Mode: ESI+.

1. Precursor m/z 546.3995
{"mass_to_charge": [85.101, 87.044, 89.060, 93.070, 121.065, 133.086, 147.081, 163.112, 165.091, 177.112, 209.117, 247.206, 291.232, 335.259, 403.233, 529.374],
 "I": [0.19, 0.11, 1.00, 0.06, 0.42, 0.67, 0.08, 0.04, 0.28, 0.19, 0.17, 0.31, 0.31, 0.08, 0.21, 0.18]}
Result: [M+NH4]+ of C29H52O8; a weak lead is CCCCCCCCCc1ccc(OCCOCCOCCOCCOCCOCCOCCO)cc1 or something close to it. Likely class: Benzene and substituted derivatives. Confidence 0.52. RT = 10.6 min.
Peaks: m/z 85.101 C6H13+ | m/z 87.044 C4H7O2+ | m/z 93.070 C7H9+ | m/z 121.065 C8H9O+ | m/z 147.081 C10H11O+ | m/z 163.112 C11H15O+ | m/z 165.091 C10H13O2+ | m/z 209.117 C12H17O3+ | m/z 247.206 C17H27O+ | m/z 291.232 C19H31O2+ | m/z 403.233 C20H35O8+ | m/z 529.374 C29H53O8+ (NH3 lost)
Structure candidates for C29H52O8 [M+NH4]+, most likely first: CCCCCCCCCc1ccc(OCCOCCOCCOCCOCCOCCOCCO)cc1 0.22 | CCCCCCC(C)(C)c1ccc(OCCOCCOCCOCCOCCOCCOCCO)cc1 0.18 | other 0.60

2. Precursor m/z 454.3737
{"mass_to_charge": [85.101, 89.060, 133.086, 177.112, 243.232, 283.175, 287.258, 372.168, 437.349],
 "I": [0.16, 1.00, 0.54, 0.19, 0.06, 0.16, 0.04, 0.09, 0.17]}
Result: [M+NH4]+ of C23H48O7; a weak lead is CCCCCCCCCCCOCCOCCOCCOCCOCCOCCO or something close to it. Likely class: Organooxygen compounds. Confidence 0.66. RT = 10.7 min.
Peaks: m/z 85.101 C6H13+ | m/z 89.060 C4H9O2+ | m/z 133.086 C6H13O3+ | m/z 177.112 C8H17O4+ | m/z 243.232 C15H31O2+ | m/z 283.175 C12H27O7+ | m/z 437.349 C23H49O7+ (NH3 lost)
Structure candidates for C23H48O7 [M+NH4]+, most likely first: CCCCCCCCCCCOCCOCCOCCOCCOCCOCCO 0.66 | other 0.34

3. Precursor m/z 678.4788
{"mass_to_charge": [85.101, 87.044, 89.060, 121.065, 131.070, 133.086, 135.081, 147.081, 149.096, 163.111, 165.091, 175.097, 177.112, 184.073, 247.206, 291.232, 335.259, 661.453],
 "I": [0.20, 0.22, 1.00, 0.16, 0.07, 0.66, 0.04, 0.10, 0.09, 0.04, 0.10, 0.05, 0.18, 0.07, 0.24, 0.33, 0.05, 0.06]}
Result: [M+NH4]+ of C35H64O11; a weak lead is CCCCCCCCCc1ccc(OCCOCCOCCOCCOCCOCCOCCOCCOCCOCCO)cc1 or something close to it. Likely class: Phenol ethers. Confidence 0.52. RT = 10.7 min.
Peaks: m/z 85.101 C6H13+ | m/z 87.044 C4H7O2+ | m/z 89.060 C4H9O2+ | m/z 121.065 C8H9O+ | m/z 131.070 C6H11O3+ | m/z 133.086 C6H13O3+ | m/z 135.081 C9H11O+ | m/z 147.081 C10H11O+ | m/z 149.096 C10H13O+ | m/z 163.111 C11H15O+ | m/z 165.091 C10H13O2+ | m/z 175.097 C8H15O4+ | m/z 177.112 C8H17O4+ | m/z 247.206 C17H27O+ | m/z 291.232 C19H31O2+ | m/z 335.259 C21H35O3+ | m/z 661.453 C35H65O11+ (NH3 lost)
Structure candidates for C35H64O11 [M+NH4]+, most likely first: CCCCCCCCCc1ccc(OCCOCCOCCOCCOCCOCCOCCOCCOCCOCCO)cc1 0.18 | CCCCCCC(C)(C)c1ccc(OCCOCCOCCOCCOCCOCCOCCOCCOCCOCCO)cc1 0.14 | CC(C)CC(C)CC(C)c1ccc(OCCOCCOCCOCCOCCOCCOCCOCCOCCOCCO)cc1 0.06 | other 0.62

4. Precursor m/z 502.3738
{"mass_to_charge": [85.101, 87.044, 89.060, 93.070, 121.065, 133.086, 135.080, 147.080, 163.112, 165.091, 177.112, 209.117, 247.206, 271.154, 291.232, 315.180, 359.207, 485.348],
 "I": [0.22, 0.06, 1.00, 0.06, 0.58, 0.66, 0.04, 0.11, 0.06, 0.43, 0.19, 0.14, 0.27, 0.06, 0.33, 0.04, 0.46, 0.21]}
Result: [M+NH4]+ of C27H48O7; a weak lead is CCCCCCCCCc1ccc(OCCOCCOCCOCCOCCOCCO)cc1 or something close to it. Likely class: Benzene and substituted derivatives. Confidence 0.51. RT = 10.7 min.
Peaks: m/z 85.101 C6H13+ | m/z 87.044 C4H7O2+ | m/z 93.070 C7H9+ | m/z 121.065 C8H9O+ | m/z 135.080 C9H11O+ | m/z 147.080 C10H11O+ | m/z 163.112 C11H15O+ | m/z 165.091 C10H13O2+ | m/z 209.117 C12H17O3+ | m/z 247.206 C17H27O+ | m/z 271.154 C14H23O5+ | m/z 315.180 C16H27O6+ | m/z 359.207 C18H31O7+ | m/z 485.348 C27H49O7+ (NH3 lost)
Structure candidates for C27H48O7 [M+NH4]+, most likely first: CCCCCCC(C)(C)c1ccc(OCCOCCOCCOCCOCCOCCO)cc1 0.21 | CCCCCCCCCc1ccc(OCCOCCOCCOCCOCCOCCO)cc1 0.14 | other 0.65

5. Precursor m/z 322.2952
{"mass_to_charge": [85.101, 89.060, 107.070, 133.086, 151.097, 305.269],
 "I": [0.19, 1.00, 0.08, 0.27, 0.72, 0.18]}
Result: [M+NH4]+ of C17H36O4; a weak lead is 2-[2-(2-undecoxyethoxy)ethoxy]ethanol, CCCCCCCCCCCOCCOCCOCCO or something close to it. Likely class: Organooxygen compounds. Confidence 0.69. RT = 10.7 min.
Peaks: m/z 85.101 C6H13+ | m/z 107.070 C4H11O3+ | m/z 151.097 C6H15O4+ | m/z 305.269 C17H37O4+ (NH3 lost)
Structure candidates for C17H36O4 [M+NH4]+, most likely first: 2-[2-(2-undecoxyethoxy)ethoxy]ethanol, CCCCCCCCCCCOCCOCCOCCO 0.69 | 2-[2-[2-(9-methyldecoxy)ethoxy]ethoxy]ethanol, CC(C)CCCCCCCCOCCOCCOCCO 0.07 | other 0.24

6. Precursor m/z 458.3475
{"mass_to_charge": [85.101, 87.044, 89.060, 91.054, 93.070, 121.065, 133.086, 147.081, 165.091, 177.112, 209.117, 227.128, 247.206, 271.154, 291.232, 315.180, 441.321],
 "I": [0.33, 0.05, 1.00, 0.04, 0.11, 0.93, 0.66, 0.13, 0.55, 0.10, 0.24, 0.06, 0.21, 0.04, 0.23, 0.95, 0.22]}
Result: [M+NH4]+ of C25H44O6; a weak lead is CCCCCCCCCc1ccc(OCCOCCOCCOCCOCCO)cc1 or something close to it. Likely class: Benzene and substituted derivatives. Confidence 0.51. RT = 10.7 min.
Peaks: m/z 85.101 C6H13+ | m/z 87.044 C4H7O2+ | m/z 91.054 C7H7+ | m/z 93.070 C7H9+ | m/z 121.065 C8H9O+ | m/z 147.081 C10H11O+ | m/z 165.091 C10H13O2+ | m/z 209.117 C12H17O3+ | m/z 227.128 C12H19O4+ | m/z 247.206 C17H27O+ | m/z 271.154 C14H23O5+ | m/z 315.180 C16H27O6+ | m/z 441.321 C25H45O6+ (NH3 lost)
Structure candidates for C25H44O6 [M+NH4]+, most likely first: CCCCCCC(C)(C)c1ccc(OCCOCCOCCOCCOCCO)cc1 0.28 | CCCCCCCCCc1ccc(OCCOCCOCCOCCOCCO)cc1 0.14 | other 0.58

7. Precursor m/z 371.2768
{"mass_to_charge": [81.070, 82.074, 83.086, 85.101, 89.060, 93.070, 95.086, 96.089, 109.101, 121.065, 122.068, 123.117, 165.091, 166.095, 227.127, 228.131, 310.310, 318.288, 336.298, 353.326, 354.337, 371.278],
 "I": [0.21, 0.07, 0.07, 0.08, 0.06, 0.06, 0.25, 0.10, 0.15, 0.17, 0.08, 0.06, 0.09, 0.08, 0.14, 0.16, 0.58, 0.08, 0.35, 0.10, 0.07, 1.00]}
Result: The ion is C19H40NaO5+. This ion alone may not settle the call. RT = 10.7 min

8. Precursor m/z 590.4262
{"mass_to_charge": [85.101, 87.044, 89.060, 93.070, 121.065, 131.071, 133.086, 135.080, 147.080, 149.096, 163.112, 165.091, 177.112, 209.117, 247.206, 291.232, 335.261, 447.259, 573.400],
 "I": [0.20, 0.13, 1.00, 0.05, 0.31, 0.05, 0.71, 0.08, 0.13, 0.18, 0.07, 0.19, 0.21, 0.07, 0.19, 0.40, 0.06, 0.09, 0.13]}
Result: [M+NH4]+ of C31H56O9; a weak lead is CCCCCCCCCc1ccc(OCCOCCOCCOCCOCCOCCOCCOCCO)cc1 or something close to it. Likely class: Phenol ethers. Confidence 0.52. RT = 10.7 min.
Peaks: m/z 85.101 C6H13+ | m/z 87.044 C4H7O2+ | m/z 93.070 C7H9+ | m/z 121.065 C8H9O+ | m/z 131.071 C6H11O3+ | m/z 135.080 C9H11O+ | m/z 147.080 C10H11O+ | m/z 149.096 C10H13O+ | m/z 163.112 C11H15O+ | m/z 165.091 C10H13O2+ | m/z 209.117 C12H17O3+ | m/z 247.206 C17H27O+ | m/z 291.232 C19H31O2+ | m/z 447.259 C22H39O9+ | m/z 573.400 C31H57O9+ (NH3 lost)
Structure candidates for C31H56O9 [M+NH4]+, most likely first: CCCCCCCCCc1ccc(OCCOCCOCCOCCOCCOCCOCCOCCO)cc1 0.30 | CCCCCCC(C)(C)c1ccc(OCCOCCOCCOCCOCCOCCOCCOCCO)cc1 0.20 | other 0.50

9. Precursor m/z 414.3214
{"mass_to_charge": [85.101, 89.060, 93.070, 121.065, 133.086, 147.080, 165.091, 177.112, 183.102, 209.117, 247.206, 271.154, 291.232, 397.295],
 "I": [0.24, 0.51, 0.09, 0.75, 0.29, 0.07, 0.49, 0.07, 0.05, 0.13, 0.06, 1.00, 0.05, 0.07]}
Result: C23H44NO5+; most likely C23H40O5 as [M+NH4]+. No structure assigned. Confidence 1.00. RT = 10.7 min.
Peaks: m/z 85.101 C6H13+ | m/z 93.070 C7H9+ | m/z 121.065 C8H9O+ | m/z 147.080 C10H11O+ | m/z 165.091 C10H13O2+ | m/z 183.102 C10H15O3+ | m/z 209.117 C12H17O3+ | m/z 271.154 C14H23O5+ | m/z 397.295 C23H41O5+ (NH3 lost)
Structure candidates for C23H40O5 [M+NH4]+, most likely first: CCCCCCC(C)(C)c1ccc(OCCOCCOCCOCCO)cc1 0.30 | other 0.70

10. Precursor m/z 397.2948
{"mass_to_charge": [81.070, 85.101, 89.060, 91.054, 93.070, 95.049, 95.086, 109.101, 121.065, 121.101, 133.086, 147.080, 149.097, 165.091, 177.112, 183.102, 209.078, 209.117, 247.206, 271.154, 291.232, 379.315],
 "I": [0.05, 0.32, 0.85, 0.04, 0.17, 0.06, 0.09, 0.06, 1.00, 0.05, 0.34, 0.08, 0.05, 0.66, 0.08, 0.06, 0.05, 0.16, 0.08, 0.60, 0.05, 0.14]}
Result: [M+H]+ of C23H40O5; a weak lead is nonoxynol 4, CCCCCCCCCc1ccc(OCCOCCOCCOCCO)cc1 or something close to it. Confidence 0.51. RT = 10.7 min.
Peaks: m/z 81.070 C6H9+ | m/z 85.101 C6H13+ | m/z 91.054 C7H7+ | m/z 93.070 C7H9+ | m/z 95.049 C6H7O+ | m/z 95.086 C7H11+ | m/z 109.101 C8H13+ | m/z 121.065 C8H9O+ | m/z 121.101 C9H13+ | m/z 147.080 C10H11O+ | m/z 149.097 C10H13O+ | m/z 165.091 C10H13O2+ | m/z 183.102 C10H15O3+ | m/z 209.117 C12H17O3+ | m/z 247.206 C17H27O+ | m/z 271.154 C14H23O5+ | m/z 291.232 C19H31O2+
Structure candidates for C23H40O5 [M+H]+, most likely first: CCCCCCC(C)(C)c1ccc(OCCOCCOCCOCCO)cc1 0.25 | nonoxynol 4, CCCCCCCCCc1ccc(OCCOCCOCCOCCO)cc1 0.19 | other 0.56

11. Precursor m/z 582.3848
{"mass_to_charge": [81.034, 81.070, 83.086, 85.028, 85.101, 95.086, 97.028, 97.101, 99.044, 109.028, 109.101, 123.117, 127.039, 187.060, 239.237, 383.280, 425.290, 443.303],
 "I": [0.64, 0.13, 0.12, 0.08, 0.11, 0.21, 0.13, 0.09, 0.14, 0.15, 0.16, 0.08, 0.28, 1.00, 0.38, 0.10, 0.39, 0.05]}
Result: [M+NH4]+ of C28H52O11; a weak lead is CCCCCCCCCCCCCCCC(=O)OC1C(O)C(COC(C)=O)OC(OCC(O)C(O)CO)C1O or something close to it. Likely class: Saccharolipids. Confidence 0.51. RT = 10.8 min.
Peaks: m/z 81.034 C5H5O+ | m/z 81.070 C6H9+ | m/z 83.086 C6H11+ | m/z 85.028 C4H5O2+ | m/z 85.101 C6H13+ | m/z 95.086 C7H11+ | m/z 97.028 C5H5O2+ | m/z 97.101 C7H13+ | m/z 99.044 C5H7O2+ | m/z 109.028 C6H5O2+ | m/z 109.101 C8H13+ | m/z 123.117 C9H15+ | m/z 127.039 C6H7O3+ | m/z 187.060 C8H11O5+ | m/z 239.237 C16H31O+

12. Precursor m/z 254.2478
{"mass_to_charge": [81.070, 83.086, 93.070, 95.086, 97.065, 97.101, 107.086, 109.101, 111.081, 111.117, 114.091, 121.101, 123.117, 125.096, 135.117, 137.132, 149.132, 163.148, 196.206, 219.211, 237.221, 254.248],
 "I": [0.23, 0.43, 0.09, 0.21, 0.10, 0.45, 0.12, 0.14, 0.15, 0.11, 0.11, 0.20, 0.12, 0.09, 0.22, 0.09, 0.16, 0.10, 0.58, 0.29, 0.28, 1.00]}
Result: C16H32NO+; most likely C16H31NO as [M+H]+. No structure assigned. Likely class: Fatty Acyls. Confidence 0.72. RT = 10.8 min.
Peaks: m/z 81.070 C6H9+ | m/z 83.086 C6H11+ | m/z 93.070 C7H9+ | m/z 95.086 C7H11+ | m/z 97.065 C6H9O+ | m/z 97.101 C7H13+ | m/z 107.086 C8H11+ | m/z 109.101 C8H13+ | m/z 111.081 C7H11O+ | m/z 111.117 C8H15+ | m/z 114.091 C6H12NO+ | m/z 121.101 C9H13+ | m/z 123.117 C9H15+ | m/z 125.096 C8H13O+ | m/z 135.117 C10H15+ | m/z 137.132 C10H17+ | m/z 196.206 C13H26N+ (C3H6O lost) | m/z 219.211 C16H27+ (H2O + NH3 lost) | m/z 237.221 C16H29O+ (NH3 lost) | m/z 254.248 precursor

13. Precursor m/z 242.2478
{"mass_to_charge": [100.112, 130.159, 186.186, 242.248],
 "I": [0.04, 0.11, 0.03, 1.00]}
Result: C15H32NO+; most likely C15H31NO as [M+H]+. No structure assigned. Confidence 0.89. RT = 10.8 min.
Peaks: m/z 100.112 C6H14N+ | m/z 130.159 C8H20N+ | m/z 186.186 C11H24NO+ (C4H8 lost) | m/z 242.248 precursor
Structure candidates for C15H31NO [M+H]+, most likely first: 1-(dibutylamino)heptan-2-one, CCCCCC(=O)CN(CCCC)CCCC 0.08 | N,N-dibutylheptanamide, CCCCCCC(=O)N(CCCC)CCCC 0.07 | other 0.85

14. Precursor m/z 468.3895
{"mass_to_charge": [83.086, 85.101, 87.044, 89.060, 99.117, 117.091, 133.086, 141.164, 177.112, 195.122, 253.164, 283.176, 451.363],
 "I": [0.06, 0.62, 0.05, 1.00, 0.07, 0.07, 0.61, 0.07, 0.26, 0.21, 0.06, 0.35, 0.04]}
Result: C24H54NO7+; most likely C24H50O7 as [M+NH4]+. No structure assigned. Likely class: Organooxygen compounds. Confidence 0.81. RT = 10.8 min.
Peaks: m/z 83.086 C6H11+ | m/z 85.101 C6H13+ | m/z 87.044 C4H7O2+ | m/z 99.117 C7H15+ | m/z 117.091 C6H13O2+ | m/z 141.164 C10H21+ | m/z 195.122 C8H19O5+ | m/z 253.164 C11H25O6+ | m/z 451.363 C24H51O7+ (NH3 lost)
Structure candidates for C24H50O7 [M+NH4]+, most likely first: Hexaethylene glycol monododecyl ether, CCCCCCCCCCCCOCCOCCOCCOCCOCCOCCO 0.38 | CCCCCCCCCCC(C)OCCOCCOCCOCCOCCOCCO (in silico) 0.05 | other 0.57

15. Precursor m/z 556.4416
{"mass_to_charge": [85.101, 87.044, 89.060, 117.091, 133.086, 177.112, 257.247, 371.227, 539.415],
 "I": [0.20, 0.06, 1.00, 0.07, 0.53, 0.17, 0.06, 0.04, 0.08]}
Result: [M+NH4]+ of C28H58O9; a weak lead is Octaethylene glycol monododecyl ether, CCCCCCCCCCCCOCCOCCOCCOCCOCCOCCOCCOCCO or something close to it. Likely class: Organooxygen compounds. Confidence 0.58. RT = 10.9 min.
Peaks: m/z 85.101 C6H13+ | m/z 87.044 C4H7O2+ | m/z 89.060 C4H9O2+ | m/z 117.091 C6H13O2+ | m/z 133.086 C6H13O3+ | m/z 177.112 C8H17O4+ | m/z 257.247 C16H33O2+ | m/z 371.227 C16H35O9+ | m/z 539.415 C28H59O9+ (NH3 lost)
Structure candidates for C28H58O9 [M+NH4]+, most likely first: Octaethylene glycol monododecyl ether, CCCCCCCCCCCCOCCOCCOCCOCCOCCOCCOCCOCCO 0.58 | other 0.42

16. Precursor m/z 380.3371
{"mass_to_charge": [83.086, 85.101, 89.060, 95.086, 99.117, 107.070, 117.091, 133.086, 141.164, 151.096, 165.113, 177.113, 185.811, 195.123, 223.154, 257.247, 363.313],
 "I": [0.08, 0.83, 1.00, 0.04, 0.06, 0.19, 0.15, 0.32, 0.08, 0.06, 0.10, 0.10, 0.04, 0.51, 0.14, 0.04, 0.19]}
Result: Likely 3,6,9,12-Tetraoxatetracosan-1-ol, CCCCCCCCCCCCOCCOCCOCCOCCO or a close isomer (C20H42O5, [M+NH4]+). Likely class: Organooxygen compounds. Confidence 0.80. RT = 10.9 min.
Peaks: m/z 83.086 C6H11+ | m/z 85.101 C6H13+ | m/z 95.086 C7H11+ | m/z 99.117 C7H15+ | m/z 107.070 C4H11O3+ | m/z 117.091 C6H13O2+ | m/z 141.164 C10H21+ | m/z 151.096 C6H15O4+ | m/z 165.113 C7H17O4+ | m/z 195.123 C8H19O5+ | m/z 223.154 C10H23O5+
Structure candidates for C20H42O5 [M+NH4]+, most likely first: 3,6,9,12-Tetraoxatetracosan-1-ol, CCCCCCCCCCCCOCCOCCOCCOCCO 0.80 | 2-[2-[2-[2-(3-methylundecoxy)ethoxy]ethoxy]ethoxy]ethanol, CCCCCCCCC(C)CCOCCOCCOCCOCCO 0.06 | other 0.14

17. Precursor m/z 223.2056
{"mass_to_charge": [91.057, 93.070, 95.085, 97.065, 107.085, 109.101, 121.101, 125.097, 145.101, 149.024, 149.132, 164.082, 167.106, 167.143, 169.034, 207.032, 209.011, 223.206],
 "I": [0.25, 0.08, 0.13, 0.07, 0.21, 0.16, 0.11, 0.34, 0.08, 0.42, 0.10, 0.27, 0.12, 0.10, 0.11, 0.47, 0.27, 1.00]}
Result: C15H27O+; most likely C15H26O as [M+H]+. No structure assigned. RT = 10.9 min

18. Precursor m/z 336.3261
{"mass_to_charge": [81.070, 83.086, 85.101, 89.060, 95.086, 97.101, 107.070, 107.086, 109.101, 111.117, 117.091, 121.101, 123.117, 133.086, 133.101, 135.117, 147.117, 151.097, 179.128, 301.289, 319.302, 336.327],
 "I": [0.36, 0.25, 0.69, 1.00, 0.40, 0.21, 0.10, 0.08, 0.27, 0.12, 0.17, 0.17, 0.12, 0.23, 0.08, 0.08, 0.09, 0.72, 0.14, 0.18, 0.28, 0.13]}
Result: Tentative composition C22H42NO+. This scan alone may not settle the call. Confidence 0.85. RT = 10.9 min.
Peaks: m/z 81.070 C6H9+ | m/z 83.086 C6H11+ | m/z 85.101 C6H13+ | m/z 95.086 C7H11+ | m/z 97.101 C7H13+ | m/z 107.086 C8H11+ | m/z 109.101 C8H13+ | m/z 111.117 C8H15+ | m/z 121.101 C9H13+ | m/z 123.117 C9H15+ | m/z 133.101 C10H13+ | m/z 135.117 C10H15+ | m/z 147.117 C11H15+ | m/z 301.289 C22H37+ (H2O + NH3 lost) | m/z 336.327 precursor

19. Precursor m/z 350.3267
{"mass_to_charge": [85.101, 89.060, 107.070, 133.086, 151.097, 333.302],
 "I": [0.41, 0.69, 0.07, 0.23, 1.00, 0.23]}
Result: [M+NH4]+ of C19H40O4; a weak lead is 2-[2-(2-tridecoxyethoxy)ethoxy]ethanol, CCCCCCCCCCCCCOCCOCCOCCO or something close to it. Likely class: Organooxygen compounds. Confidence 0.57. RT = 10.9 min.
Peaks: m/z 85.101 C6H13+ | m/z 107.070 C4H11O3+ | m/z 151.097 C6H15O4+
Structure candidates for C19H40O4 [M+NH4]+, most likely first: 2-[2-(2-tridecoxyethoxy)ethoxy]ethanol, CCCCCCCCCCCCCOCCOCCOCCO 0.57 | other 0.43

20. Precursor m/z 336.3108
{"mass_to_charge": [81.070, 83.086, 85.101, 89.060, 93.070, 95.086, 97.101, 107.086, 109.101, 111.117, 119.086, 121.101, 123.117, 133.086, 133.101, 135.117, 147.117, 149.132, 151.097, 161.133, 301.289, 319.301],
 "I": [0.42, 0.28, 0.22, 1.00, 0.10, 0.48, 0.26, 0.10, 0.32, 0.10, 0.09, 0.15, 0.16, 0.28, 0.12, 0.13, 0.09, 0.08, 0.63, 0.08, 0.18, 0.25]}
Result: Likely Triethylene Glycol Monododecyl Ether, CCCCCCCCCCCCOCCOCCOCCO or a close isomer (C18H38O4, [M+NH4]+). Likely class: Organooxygen compounds. Confidence 0.78. RT = 10.9 min.
Peaks: m/z 81.070 C6H9+ | m/z 83.086 C6H11+ | m/z 85.101 C6H13+ | m/z 93.070 C7H9+ | m/z 95.086 C7H11+ | m/z 97.101 C7H13+ | m/z 107.086 C8H11+ | m/z 109.101 C8H13+ | m/z 111.117 C8H15+ | m/z 119.086 C9H11+ | m/z 121.101 C9H13+ | m/z 123.117 C9H15+ | m/z 133.101 C10H13+ | m/z 135.117 C10H15+ | m/z 147.117 C11H15+ | m/z 149.132 C11H17+ | m/z 151.097 C6H15O4+ | m/z 161.133 C12H17+
Structure candidates for C18H38O4 [M+NH4]+, most likely first: Triethylene Glycol Monododecyl Ether, CCCCCCCCCCCCOCCOCCOCCO 0.78 | 2-[2-[2-(3-methylundecoxy)ethoxy]ethoxy]ethanol, CCCCCCCCC(C)CCOCCOCCOCCO 0.03 | other 0.19

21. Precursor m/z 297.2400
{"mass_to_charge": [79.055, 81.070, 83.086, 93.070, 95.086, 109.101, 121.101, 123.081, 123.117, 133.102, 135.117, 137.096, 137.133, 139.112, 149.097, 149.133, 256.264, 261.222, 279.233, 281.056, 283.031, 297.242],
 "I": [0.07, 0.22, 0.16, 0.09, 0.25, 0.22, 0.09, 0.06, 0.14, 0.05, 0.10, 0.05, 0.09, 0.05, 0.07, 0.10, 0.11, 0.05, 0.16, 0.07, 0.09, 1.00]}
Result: Tentative composition C16H34NaO3+. Confidence 0.54. RT = 11.0 min.
Peaks: m/z 79.055 C6H7+ | m/z 81.070 C6H9+ | m/z 83.086 C6H11+ | m/z 93.070 C7H9+ | m/z 95.086 C7H11+ | m/z 109.101 C8H13+ | m/z 121.101 C9H13+ | m/z 123.117 C9H15+ | m/z 135.117 C10H15+ | m/z 137.133 C10H17+ | m/z 139.112 C9H15O+ | m/z 149.133 C11H17+ | m/z 297.242 precursor

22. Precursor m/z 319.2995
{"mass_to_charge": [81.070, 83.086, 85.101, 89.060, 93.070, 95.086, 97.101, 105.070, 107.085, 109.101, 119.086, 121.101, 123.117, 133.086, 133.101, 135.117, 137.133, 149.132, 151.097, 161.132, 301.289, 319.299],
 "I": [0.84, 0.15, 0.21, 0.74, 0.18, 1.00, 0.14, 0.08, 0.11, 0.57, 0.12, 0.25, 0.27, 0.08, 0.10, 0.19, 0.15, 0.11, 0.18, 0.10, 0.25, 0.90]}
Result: Tentative composition C22H39O+. Confidence 0.82. RT = 11.0 min.
Peaks: m/z 81.070 C6H9+ | m/z 83.086 C6H11+ | m/z 85.101 C6H13+ | m/z 93.070 C7H9+ | m/z 95.086 C7H11+ | m/z 97.101 C7H13+ | m/z 105.070 C8H9+ | m/z 107.085 C8H11+ | m/z 109.101 C8H13+ | m/z 119.086 C9H11+ | m/z 121.101 C9H13+ | m/z 123.117 C9H15+ | m/z 133.101 C10H13+ | m/z 135.117 C10H15+ | m/z 137.133 C10H17+ | m/z 149.132 C11H17+ | m/z 161.132 C12H17+ | m/z 301.289 C22H37+ (H2O lost) | m/z 319.299 precursor

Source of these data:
Source given for the study: environmental samples
MS platform: Q Exactive
Extract: solid phase extraction (PPL), methanol
Method: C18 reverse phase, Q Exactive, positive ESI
Setting: AMZ
Material: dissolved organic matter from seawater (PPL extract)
Latitude and longitude as deposited: 18.50 N, 108.50 W
Study: Lab ETNP 2017 and 2018
Tags: DOM, marine metabolomes
MassIVE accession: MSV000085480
